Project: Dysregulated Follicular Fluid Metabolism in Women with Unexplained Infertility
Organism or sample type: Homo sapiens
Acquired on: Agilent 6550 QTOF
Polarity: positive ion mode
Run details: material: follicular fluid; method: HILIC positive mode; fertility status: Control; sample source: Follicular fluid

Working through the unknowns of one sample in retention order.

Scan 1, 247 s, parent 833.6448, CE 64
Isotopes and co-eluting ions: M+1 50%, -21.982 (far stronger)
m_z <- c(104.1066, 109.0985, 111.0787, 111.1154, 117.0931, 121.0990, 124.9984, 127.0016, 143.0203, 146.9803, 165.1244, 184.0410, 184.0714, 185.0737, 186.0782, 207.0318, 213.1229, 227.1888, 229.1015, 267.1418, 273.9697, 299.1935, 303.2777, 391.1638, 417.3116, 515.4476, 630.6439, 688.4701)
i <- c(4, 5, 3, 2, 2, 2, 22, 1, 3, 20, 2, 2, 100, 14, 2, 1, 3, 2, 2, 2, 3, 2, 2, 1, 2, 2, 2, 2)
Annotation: Ion formula probably C47H91N2NaO6P+. Confidence 0.67.
Peak formulas, by exact mass: m/z 104.1066 C5H14NO+ | m/z 146.9803 C2H5NaO4P+

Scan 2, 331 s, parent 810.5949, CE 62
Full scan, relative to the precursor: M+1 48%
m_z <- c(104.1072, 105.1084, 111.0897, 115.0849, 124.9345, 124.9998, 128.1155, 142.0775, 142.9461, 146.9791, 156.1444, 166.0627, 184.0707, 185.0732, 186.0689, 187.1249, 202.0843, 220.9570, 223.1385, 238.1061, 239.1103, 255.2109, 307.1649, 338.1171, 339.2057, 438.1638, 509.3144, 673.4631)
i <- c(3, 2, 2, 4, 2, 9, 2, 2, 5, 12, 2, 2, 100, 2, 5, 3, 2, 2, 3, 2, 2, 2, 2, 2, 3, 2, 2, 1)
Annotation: Ion C46H85NO8P+, likely [M+H]+ of C46H84NO8P; structure open. Likely class: Glycerophospholipids. Confidence 0.91.
Peak formulas, by exact mass: m/z 184.0707 C5H15NO4P+

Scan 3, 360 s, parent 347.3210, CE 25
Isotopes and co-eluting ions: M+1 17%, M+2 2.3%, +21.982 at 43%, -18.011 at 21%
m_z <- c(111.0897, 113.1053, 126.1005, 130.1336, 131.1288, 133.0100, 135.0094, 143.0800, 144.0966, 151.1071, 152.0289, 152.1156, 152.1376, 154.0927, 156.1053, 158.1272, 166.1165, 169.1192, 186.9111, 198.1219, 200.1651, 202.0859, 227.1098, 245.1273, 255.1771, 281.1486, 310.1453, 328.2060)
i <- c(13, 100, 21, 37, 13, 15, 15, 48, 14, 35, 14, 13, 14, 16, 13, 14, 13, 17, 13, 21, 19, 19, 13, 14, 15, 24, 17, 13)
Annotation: By mass alone: 143.0800 C6H11N2O2+. No formula scored well. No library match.

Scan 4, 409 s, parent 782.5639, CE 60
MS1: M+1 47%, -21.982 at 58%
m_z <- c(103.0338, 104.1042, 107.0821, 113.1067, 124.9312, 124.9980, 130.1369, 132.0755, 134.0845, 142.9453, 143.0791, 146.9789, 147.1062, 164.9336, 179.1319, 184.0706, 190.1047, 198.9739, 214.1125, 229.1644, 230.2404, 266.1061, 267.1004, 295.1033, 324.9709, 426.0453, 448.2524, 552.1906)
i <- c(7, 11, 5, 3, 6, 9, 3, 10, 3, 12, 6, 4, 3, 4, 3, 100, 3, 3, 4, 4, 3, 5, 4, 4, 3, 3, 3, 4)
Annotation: Likely the lipid PC 36:4 (C44H80NO8P, [M+H]+). Confidence 0.75.
Peak formulas, by exact mass: m/z 124.9980 C2H6O4P+ | m/z 184.0706 C5H15NO4P+

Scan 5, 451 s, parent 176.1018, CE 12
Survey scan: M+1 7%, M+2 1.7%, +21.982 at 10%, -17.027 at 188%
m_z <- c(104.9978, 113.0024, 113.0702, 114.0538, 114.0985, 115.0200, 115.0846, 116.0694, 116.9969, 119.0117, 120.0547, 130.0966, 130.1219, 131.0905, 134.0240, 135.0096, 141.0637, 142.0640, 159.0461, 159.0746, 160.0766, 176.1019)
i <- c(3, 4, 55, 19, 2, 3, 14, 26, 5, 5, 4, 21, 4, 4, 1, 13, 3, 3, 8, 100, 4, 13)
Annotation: [M+H]+ of C6H13N3O3, probably Citrulline, NC(=O)NCCCC(N)C(=O)O. Likely class: Carboxylic acids and derivatives. Confidence 0.86.
Peak formulas, by exact mass: m/z 113.0702 C5H9N2O+ loss of CH5NO2 | m/z 114.0538 C5H8NO2+ loss of CH6N2O | m/z 115.0846 C5H11N2O+ loss of CH3NO2 | m/z 116.0694 C5H10NO2+ (piece *CCCC(N)C(=O)O) | m/z 130.0966 C5H12N3O+ loss of CH2O2 | m/z 159.0746 C6H11N2O3+ loss of NH3 | m/z 176.1019 C6H14N3O3+ (precursor)
Possible structures for C6H13N3O3 [M+H]+ (probability): Citrulline, NC(=O)NCCCC(N)C(=O)O: 86% | other: 14%

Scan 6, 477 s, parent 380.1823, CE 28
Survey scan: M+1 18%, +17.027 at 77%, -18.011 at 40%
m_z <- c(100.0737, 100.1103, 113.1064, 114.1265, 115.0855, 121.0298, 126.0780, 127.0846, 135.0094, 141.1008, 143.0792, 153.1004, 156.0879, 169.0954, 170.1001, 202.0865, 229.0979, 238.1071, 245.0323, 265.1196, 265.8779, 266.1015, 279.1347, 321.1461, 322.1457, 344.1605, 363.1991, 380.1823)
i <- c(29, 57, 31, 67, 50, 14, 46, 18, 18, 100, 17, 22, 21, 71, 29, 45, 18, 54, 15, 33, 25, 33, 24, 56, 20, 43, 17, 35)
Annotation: Precursor loses 2 H2O to 344.1605. By mass alone: 169.0954 C8H13N2O2+, 153.1004 C8H13N2O+, 141.1008 C7H13N2O+, 115.0855 C5H11N2O+, 114.1265 C7H16N+, 113.1064 C6H13N2+. No formula scored well. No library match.

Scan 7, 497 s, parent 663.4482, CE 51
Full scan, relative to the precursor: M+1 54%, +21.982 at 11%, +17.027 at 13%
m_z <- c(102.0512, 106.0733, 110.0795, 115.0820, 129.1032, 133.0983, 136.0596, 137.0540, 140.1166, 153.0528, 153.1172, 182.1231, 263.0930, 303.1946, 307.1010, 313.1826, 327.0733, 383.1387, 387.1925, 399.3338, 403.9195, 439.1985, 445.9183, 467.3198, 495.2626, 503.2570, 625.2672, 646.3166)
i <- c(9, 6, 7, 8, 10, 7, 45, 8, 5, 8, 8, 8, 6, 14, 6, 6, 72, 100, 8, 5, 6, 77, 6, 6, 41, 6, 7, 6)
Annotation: Composition C42H64O4P+; not identified further.

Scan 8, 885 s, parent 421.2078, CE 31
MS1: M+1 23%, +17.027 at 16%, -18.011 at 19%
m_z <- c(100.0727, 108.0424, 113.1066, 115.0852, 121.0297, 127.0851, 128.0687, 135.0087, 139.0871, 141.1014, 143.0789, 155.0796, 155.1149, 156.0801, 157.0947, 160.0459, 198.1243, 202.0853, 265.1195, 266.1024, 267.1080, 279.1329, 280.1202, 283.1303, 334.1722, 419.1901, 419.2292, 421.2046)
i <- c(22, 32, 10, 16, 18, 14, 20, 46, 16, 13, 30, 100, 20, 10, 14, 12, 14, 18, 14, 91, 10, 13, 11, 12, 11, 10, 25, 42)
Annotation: By mass alone: 155.0796 C7H11N2O2+, 127.0851 C6H11N2O+, 115.0852 C5H11N2O+, 113.1066 C6H13N2+. No formula scored well. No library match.

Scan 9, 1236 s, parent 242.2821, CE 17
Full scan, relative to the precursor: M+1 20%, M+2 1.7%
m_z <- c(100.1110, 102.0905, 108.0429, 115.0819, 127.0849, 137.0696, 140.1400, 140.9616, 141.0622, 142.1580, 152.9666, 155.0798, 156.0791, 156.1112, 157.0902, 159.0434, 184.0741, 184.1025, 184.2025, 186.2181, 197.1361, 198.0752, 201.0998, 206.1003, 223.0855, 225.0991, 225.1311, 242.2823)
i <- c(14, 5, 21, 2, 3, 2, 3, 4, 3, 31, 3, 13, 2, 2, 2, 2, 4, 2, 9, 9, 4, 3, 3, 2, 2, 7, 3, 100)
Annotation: Composition C16H36N+; not identified further.

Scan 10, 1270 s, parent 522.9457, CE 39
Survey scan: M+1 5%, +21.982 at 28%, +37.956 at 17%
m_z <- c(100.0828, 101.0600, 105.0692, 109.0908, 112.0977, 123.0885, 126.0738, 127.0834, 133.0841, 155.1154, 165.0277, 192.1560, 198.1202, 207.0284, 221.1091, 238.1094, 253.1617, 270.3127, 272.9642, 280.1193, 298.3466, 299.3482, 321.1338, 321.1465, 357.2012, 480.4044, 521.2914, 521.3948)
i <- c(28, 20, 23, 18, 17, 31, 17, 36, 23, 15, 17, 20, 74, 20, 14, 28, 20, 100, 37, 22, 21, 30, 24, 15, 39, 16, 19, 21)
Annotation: By mass alone: 133.0841 C6H13O3+, 105.0692 C8H9+. Possible markers: 133.0841 (polyethylene glycol unit). No formula scored well. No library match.
